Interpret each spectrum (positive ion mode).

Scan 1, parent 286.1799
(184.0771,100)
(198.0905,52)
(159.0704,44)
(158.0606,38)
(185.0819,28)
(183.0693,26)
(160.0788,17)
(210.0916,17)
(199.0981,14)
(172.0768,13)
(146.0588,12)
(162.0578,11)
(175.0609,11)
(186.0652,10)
Not annotated. Retention time: 362 s.

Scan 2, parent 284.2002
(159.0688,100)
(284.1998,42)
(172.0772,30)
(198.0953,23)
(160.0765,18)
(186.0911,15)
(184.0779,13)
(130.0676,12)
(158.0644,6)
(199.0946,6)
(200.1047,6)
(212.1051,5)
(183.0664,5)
Ion formula probably C19H26NO+. The call may need more than this one scan. Retention time: 369 s.
Fragment ions: 284.1998 precursor; 186.0911 C12H12NO+ loss of C7H14; 172.0772 C11H10NO+ loss of C8H16; 160.0765 C10H10NO+ loss of C9H16; 159.0688 C10H9NO+•
Possible structures for C19H25NO [M+H]+ (probability): 10% CCCCCCCCC=Cc1cc(=O)c2ccccc2[nH]1 (in silico); 4% 3-methyl-2-[(E)-non-1-enyl]-1H-quinolin-4-one, CCCCCCCC=Cc1[nH]c2ccccc2c(=O)c1C; 86% other

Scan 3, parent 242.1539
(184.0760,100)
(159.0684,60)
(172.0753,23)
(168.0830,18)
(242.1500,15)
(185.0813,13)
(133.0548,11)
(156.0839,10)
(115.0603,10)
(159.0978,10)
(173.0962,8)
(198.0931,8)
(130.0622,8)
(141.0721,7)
Candidate ion formulas, none certain: C16H20NO+ 0.51. The first would be C16H19NO as [M+H]+. Assuming C16H20NO+: fragment formulas: 173.0962 C12H13O+, 172.0753 C11H10NO+. Retention time: 312 s.

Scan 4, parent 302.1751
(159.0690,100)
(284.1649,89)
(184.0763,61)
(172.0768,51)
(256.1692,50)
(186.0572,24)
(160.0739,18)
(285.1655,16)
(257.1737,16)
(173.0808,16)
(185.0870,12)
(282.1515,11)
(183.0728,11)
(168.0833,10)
Candidate ion formulas, none certain: C18H24NO3+ 0.86. The first would be C18H23NO3 as [M+H]+. Assuming C18H24NO3+: fragments: 284.1649 C18H22NO2+, 172.0768 C11H10NO+. Retention time: 269 s.

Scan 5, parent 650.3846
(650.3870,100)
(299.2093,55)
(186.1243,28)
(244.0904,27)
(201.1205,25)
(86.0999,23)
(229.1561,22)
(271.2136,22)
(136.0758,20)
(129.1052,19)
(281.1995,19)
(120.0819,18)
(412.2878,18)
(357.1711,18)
Ion formula probably C31H52N7O8+. Retention time: 212 s.
Fragment ions: 650.3870 precursor; 412.2878 C15H38N7O6+; 299.2093 C14H27N4O3+; 281.1995 C16H27NO3+•; 271.2136 C13H27N4O2+; 229.1561 C11H21N2O3+; 186.1243 C8H16N3O2+; 136.0758 C8H10NO+; 120.0819 C8H10N+

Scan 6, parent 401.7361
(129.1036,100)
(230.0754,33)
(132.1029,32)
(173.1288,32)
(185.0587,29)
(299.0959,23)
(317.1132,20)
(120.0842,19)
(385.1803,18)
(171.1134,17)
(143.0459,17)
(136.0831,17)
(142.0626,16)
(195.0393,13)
Low-mass fragments fit 173.1288 C8H17N2O2+, 171.1134 C8H15N2O2+, 143.0459 C5H7N2O3+, 132.1029 C6H14NO2+. Retention time: 219 s.

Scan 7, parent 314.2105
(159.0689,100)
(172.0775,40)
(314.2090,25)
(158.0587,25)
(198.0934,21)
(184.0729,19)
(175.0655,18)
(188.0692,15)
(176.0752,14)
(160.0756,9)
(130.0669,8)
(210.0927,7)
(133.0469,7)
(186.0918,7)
Ion formula C20H28NO2+; adduct and structure open. Another ion of the same compound would help confirm this. Retention time: 393 s.

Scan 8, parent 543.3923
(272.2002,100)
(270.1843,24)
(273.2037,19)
Ion formula probably C36H51N2O2+. Another ion of the same compound would help confirm this. Retention time: 371 s.

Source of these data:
Species: Homo sapiens
Instrument: maXis
Study design: Longitudinal sputum samples from six adults with cystic fibrosis were collected over about a year through stable periods, exacerbations and antibiotic treatment. The study examines how the microbiome and metabolome change over time and across disease states.
Material: sputum
Extract: ethyl acetate and methanol
Method: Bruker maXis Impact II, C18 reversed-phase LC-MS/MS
Clinical group: cystic fibrosis
Dataset: Longitudinal CF Sputum Samples
Keywords: Cystic Fibrosis
